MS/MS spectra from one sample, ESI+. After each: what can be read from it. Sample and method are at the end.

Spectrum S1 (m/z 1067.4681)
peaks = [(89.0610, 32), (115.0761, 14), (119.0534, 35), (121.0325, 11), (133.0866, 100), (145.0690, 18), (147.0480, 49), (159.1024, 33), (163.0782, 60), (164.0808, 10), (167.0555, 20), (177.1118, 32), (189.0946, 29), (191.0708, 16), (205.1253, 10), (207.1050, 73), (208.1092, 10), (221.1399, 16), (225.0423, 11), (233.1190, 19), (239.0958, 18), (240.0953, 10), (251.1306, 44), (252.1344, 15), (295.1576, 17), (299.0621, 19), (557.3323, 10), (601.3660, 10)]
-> Low-mass fragments fit 159.1024 C8H15O3+, 133.0866 C6H13O3+, 115.0761 C6H11O2+. Commonly read as 133.0866 (polyethylene glycol unit), though other structures fit. RT 9.8 min.

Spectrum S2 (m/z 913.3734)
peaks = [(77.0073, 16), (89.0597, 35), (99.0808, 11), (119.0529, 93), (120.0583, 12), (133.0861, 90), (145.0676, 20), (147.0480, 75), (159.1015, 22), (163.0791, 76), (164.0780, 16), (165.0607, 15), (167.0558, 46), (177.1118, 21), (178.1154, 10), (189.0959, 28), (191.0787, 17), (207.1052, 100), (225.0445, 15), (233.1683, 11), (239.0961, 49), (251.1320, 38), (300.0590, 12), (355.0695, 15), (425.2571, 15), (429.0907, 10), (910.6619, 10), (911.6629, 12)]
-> Low-mass fragments fit 99.0808 C6H11O+, 89.0597 C4H9O2+. Commonly read as 89.0597 (polyethylene glycol unit), though other structures fit. RT 9.8 min.

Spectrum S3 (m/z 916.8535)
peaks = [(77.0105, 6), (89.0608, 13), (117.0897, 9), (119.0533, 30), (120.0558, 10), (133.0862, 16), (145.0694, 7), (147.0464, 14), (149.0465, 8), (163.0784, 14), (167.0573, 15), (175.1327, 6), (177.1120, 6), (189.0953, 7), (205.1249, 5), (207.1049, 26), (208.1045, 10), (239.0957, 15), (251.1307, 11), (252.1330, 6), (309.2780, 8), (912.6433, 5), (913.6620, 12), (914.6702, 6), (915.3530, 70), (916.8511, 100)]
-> Low-mass fragments fit 133.0862 C6H13O3+, 89.0608 C4H9O2+. Commonly read as 133.0862 (polyethylene glycol unit), 89.0608 (polyethylene glycol unit), though other structures fit. RT 9.8 min.

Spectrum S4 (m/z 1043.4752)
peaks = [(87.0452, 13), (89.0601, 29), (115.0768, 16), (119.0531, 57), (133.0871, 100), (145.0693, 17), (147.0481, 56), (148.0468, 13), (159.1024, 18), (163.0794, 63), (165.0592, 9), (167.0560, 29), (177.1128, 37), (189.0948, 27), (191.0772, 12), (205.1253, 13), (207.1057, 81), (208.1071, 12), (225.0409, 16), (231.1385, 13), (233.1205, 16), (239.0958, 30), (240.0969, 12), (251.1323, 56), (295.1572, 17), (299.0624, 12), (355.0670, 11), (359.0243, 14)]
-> Low-mass fragments fit 159.1024 C8H15O3+, 89.0601 C4H9O2+. Commonly read as 89.0601 (polyethylene glycol unit), though other structures fit. RT 9.9 min.

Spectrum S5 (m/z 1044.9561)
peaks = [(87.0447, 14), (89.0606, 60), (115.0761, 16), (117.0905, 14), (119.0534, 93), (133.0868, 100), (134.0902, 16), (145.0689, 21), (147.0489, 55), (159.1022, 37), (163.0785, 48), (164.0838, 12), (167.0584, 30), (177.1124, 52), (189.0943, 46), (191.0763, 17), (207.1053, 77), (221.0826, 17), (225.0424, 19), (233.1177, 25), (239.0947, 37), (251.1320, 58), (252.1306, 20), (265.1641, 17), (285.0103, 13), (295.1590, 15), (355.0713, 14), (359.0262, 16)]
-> Low-mass fragments fit 159.1022 C8H15O3+, 133.0868 C6H13O3+, 89.0606 C4H9O2+. Commonly read as 133.0868 (polyethylene glycol unit), 89.0606 (polyethylene glycol unit), though other structures fit. RT 9.9 min.

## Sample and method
Species: Homo sapiens
MS platform: maXis
Study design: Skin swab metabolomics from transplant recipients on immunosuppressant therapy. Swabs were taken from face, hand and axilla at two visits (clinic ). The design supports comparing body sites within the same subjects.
Sample: material: face skin swab; treatment: immunosuppressant therapy after organ transplant; extract: methanol 100%; time: clinic visit; method: reverse phase C18, ESI positive, maXis Impact HD; clinical group: transplant recipients, chronic illness; side: Right
Data set: ImmunosuppressantStudy Skin mzXML PUBLIC
Repository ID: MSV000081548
